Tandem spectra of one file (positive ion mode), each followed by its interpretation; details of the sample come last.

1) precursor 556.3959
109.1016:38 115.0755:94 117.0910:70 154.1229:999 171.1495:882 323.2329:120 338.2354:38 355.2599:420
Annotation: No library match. Formula candidates: C29H54N3O7+ (86% of fragment height). Low-mass fragments fit 171.1495 C9H19N2O+, 154.1229 C9H16NO+, 117.0910 C6H13O2+, 115.0755 C6H11O2+. Retention time: 525 s.

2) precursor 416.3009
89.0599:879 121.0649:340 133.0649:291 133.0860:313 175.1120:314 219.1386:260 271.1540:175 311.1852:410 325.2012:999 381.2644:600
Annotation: Peaks explained: 381.2644 C22H37O5+, 175.1120 C12H15O+, 121.0649 C8H9O+. Likely formula C22H38O6 ([M+NH4]+, ion C22H42NO6+). Retention time: 526 s.

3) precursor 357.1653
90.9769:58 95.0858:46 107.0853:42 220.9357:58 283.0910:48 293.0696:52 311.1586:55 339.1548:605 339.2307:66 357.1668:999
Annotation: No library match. Formula candidates: C16H25N2O7+ (48% of fragment height). The first would be C16H24N2O7 as [M+H]+. Precursor loses H2O to 339.1548. Low-mass fragments fit 107.0853 C8H11+, 95.0858 C7H11+. Retention time: 530 s.

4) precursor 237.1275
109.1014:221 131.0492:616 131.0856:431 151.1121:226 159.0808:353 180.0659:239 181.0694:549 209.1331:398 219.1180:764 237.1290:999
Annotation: Assigned ions: 219.1180 C17H15+, 131.0856 C10H11+, 131.0492 C9H7O+. Likely formula C17H16O ([M+H]+, ion C17H17O+). Retention time: 532 s.

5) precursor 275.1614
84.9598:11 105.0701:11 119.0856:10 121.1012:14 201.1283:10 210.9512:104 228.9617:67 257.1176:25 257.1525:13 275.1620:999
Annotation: Best ion formula, uncertain: C15H24NaO3+. Another ion of the same compound would help confirm this. Retention time: 539 s.

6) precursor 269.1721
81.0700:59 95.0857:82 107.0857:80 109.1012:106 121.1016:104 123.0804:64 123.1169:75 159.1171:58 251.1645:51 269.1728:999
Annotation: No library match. Formula candidates: C13H26NaO4+ (87% of fragment height). Retention time: 541 s.

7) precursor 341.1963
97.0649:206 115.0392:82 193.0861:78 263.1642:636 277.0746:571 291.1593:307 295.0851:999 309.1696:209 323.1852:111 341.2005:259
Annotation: Peaks explained: 309.1696 C17H25O5+, 291.1593 C17H23O4+, 263.1642 C16H23O3+, 97.0649 C6H9O+. Best ion formula, uncertain: C18H29O6+. Retention time: 544 s.

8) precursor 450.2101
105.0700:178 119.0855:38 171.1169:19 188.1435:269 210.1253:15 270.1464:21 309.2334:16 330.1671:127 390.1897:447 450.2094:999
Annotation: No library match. Formula candidates: C21H33NNaO8+ (82% of fragment height); C16H37NO11P+ (82% of fragment height). The first would be C21H33NO8 as [M+Na]+. Under C21H33NNaO8+: fragment formulas: 390.1897 C19H29NNaO6+, 330.1671 C17H25NNaO4+, 188.1435 C13H18N+, 105.0700 C8H9+. Precursor loses C2H4O2 to 390.1897. Retention time: 548 s.

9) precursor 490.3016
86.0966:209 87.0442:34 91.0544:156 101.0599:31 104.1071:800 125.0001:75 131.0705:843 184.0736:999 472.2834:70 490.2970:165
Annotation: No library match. No confident formula. Low-mass fragments fit 131.0705 C6H11O3+, 104.1071 C5H14NO+, 91.0544 C7H7+, 86.0966 C5H12N+. Commonly read as 104.1071 (choline), 91.0544 (benzyl or tropylium), though other structures fit. Retention time: 549 s.

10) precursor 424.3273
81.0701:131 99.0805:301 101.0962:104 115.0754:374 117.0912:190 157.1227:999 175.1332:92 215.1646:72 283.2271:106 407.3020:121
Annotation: Assigned ions: 407.3020 C21H43O7+, 157.1227 C9H17O2+, 117.0912 C6H13O2+, 115.0754 C6H11O2+, 99.0805 C6H11O+, 81.0701 C6H9+. [M+NH4]+ of C21H42O7; best candidate, uncertain: C=CCOCC(C)OCC(C)OCC(C)OCC(C)OCC(C)OCC(C)O. Retention time: 550 s.
Candidates for C21H42O7 [M+NH4]+, with the chance of each: C=CCOCC(C)OCC(C)OCC(C)OCC(C)OCC(C)OCC(C)O: 0.63; not listed: 0.37

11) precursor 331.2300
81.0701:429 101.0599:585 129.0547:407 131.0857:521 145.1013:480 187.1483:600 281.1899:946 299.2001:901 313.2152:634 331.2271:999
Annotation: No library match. No confident formula. Low-mass fragments fit 131.0857 C10H11+, 129.0547 C6H9O3+, 101.0599 C5H9O2+, 81.0701 C6H9+. Retention time: 557 s.

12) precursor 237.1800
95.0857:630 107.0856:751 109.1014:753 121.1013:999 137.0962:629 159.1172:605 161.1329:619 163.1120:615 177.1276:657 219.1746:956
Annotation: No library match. No confident formula. Retention time: 557 s.

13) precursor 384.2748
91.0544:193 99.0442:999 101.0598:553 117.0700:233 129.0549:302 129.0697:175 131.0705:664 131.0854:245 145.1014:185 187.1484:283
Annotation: Assigned ions: 131.0705 C6H11O3+, 129.0549 C6H9O3+, 101.0598 C5H9O2+, 99.0442 C5H7O2+. Probably FA 20:4;O3 methyl ester, C21H34O5, as [M+NH4]+. Retention time: 558 s.

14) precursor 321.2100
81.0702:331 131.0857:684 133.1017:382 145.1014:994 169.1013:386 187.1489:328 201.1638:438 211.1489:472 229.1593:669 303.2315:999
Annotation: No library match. No confident formula. Low-mass fragments fit 145.1014 C11H13+, 133.1017 C10H13+, 131.0857 C10H11+, 81.0702 C6H9+. Retention time: 566 s.

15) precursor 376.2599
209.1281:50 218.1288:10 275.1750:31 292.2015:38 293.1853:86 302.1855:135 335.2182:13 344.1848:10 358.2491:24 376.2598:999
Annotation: Fragment formulas: 293.1853 C16H25N2O3+, 209.1281 C11H17N2O2+. The ion is C21H34N3O3+. Retention time: 568 s.

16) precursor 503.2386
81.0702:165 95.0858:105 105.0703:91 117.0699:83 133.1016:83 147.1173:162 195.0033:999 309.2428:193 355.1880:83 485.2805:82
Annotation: Main product ions: 309.2428 C19H33O3+, 195.0033 C3H9NaO6P+. Probably LPG 16:2, C22H41O9P, as [M+Na]+. Retention time: 571 s.

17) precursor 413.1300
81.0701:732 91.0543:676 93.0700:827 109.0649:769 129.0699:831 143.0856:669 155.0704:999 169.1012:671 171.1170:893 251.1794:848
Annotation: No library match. No confident formula. Low-mass fragments fit 171.1170 C13H15+, 155.0704 C8H11O3+, 129.0699 C10H9+, 109.0649 C7H9O+, 93.0700 C7H9+. Retention time: 572 s.

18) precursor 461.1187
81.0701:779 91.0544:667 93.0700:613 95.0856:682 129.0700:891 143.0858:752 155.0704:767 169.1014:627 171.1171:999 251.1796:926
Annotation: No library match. Formula candidates: C21H26BrN4O3+ (100% of fragment height). Low-mass fragments fit 171.1171 C13H15+, 155.0704 C8H11O3+, 143.0858 C11H11+, 129.0700 C10H9+, 81.0701 C6H9+. Retention time: 583 s.

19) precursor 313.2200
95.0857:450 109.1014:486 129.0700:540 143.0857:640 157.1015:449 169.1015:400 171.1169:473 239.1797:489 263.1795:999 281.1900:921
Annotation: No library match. No confident formula. Low-mass fragments fit 109.1014 C8H13+, 95.0857 C7H11+. Retention time: 584 s.

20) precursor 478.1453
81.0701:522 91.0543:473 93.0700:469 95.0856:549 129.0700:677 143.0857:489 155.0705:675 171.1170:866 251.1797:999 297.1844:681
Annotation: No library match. Formula candidates: C21H24N3O10+ (100% of fragment height). Low-mass fragments fit 171.1170 C13H15+, 155.0705 C8H11O3+, 129.0700 C10H9+, 95.0856 C7H11+, 81.0701 C6H9+. Retention time: 584 s.

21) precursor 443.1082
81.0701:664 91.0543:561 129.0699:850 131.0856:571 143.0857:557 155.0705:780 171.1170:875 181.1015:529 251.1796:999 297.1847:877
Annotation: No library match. No confident formula. Low-mass fragments fit 171.1170 C13H15+, 155.0705 C8H11O3+, 131.0856 C10H11+, 129.0699 C10H9+, 81.0701 C6H9+. Retention time: 585 s.

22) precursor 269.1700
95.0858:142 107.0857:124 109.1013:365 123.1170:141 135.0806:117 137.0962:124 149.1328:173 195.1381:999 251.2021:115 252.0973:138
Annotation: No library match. No confident formula. Low-mass fragments fit 149.1328 C11H17+, 137.0962 C9H13O+, 123.1170 C9H15+, 109.1013 C8H13+, 95.0858 C7H11+. Retention time: 589 s.

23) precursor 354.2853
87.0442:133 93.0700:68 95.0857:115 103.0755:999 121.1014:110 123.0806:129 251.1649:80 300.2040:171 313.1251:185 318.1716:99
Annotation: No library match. No confident formula. Low-mass fragments fit 123.0806 C8H11O+, 121.1014 C9H13+, 103.0755 C5H11O2+, 95.0857 C7H11+, 87.0442 C4H7O2+. Retention time: 593 s.

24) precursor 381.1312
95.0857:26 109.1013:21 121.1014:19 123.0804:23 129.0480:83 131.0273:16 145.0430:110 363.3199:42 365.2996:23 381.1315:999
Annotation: The ion is C20H22NaO6+. Another ion of the same compound would help confirm this. Retention time: 597 s.

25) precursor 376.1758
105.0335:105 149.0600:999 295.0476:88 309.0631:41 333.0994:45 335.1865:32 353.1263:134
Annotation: Main product ions: 149.0600 C9H9O2+, 105.0335 C7H5O+. [M+NH4]+ of C20H22O6; best candidate, uncertain: Triethylene glycol dibenzoate, O=C(OCCOCCOCCOC(=O)c1ccccc1)c1ccccc1. Retention time: 597 s.
Candidates for C20H22O6 [M+NH4]+, with the chance of each: Triethylene glycol dibenzoate, O=C(OCCOCCOCCOC(=O)c1ccccc1)c1ccccc1: 0.51; not listed: 0.49

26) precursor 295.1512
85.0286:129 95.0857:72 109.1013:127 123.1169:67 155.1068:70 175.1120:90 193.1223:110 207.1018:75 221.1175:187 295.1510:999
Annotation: Best ion formula, uncertain: C14H24NaO5+. Another ion of the same compound would help confirm this. Retention time: 598 s.

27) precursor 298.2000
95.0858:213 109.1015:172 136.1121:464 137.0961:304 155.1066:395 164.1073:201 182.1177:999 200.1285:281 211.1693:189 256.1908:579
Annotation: Fragments: 256.1908 C14H26NO3+, 182.1177 C10H16NO2+, 136.1121 C9H14N+. Best ion formula, uncertain: C16H28NO4+. Retention time: 599 s.

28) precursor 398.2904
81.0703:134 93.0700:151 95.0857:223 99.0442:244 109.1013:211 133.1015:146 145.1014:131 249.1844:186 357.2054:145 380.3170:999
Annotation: Main product ions: 109.1013 C8H13+, 99.0442 C5H7O2+, 95.0857 C7H11+. Best ion formula, uncertain: C22H40NO5+. Retention time: 599 s.

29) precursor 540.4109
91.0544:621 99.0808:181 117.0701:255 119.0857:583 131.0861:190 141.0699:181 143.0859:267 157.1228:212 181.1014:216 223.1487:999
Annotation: Likely formula C27H54O9 ([M+NH4]+, ion C27H58NO9+). A better scan would help confirm this. Retention time: 604 s.
Candidates for C27H54O9 [M+NH4]+, with the chance of each: C=CCOCC(C)OCC(C)OCC(C)OCC(C)OCC(C)OCC(C)OCC(C)OCC(C)O (in silico): 0.10; not listed: 0.90

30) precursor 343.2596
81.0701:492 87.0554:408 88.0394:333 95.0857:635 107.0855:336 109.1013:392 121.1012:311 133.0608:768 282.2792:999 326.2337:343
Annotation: Fragments: 326.2337 C18H32NO4+, 133.0608 C4H9N2O3+, 109.1013 C8H13+, 95.0857 C7H11+, 87.0554 C3H7N2O+, 81.0701 C6H9+. Best ion formula, uncertain: C18H35N2O4+. Retention time: 605 s.

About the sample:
Species: Pseudo-nitzschia multiseries
Instrument: Q-Exactive
Extract: filtered (DOM)
Material: culture dissolved organic matter
Study: Pseudonitzschia Metabolomes
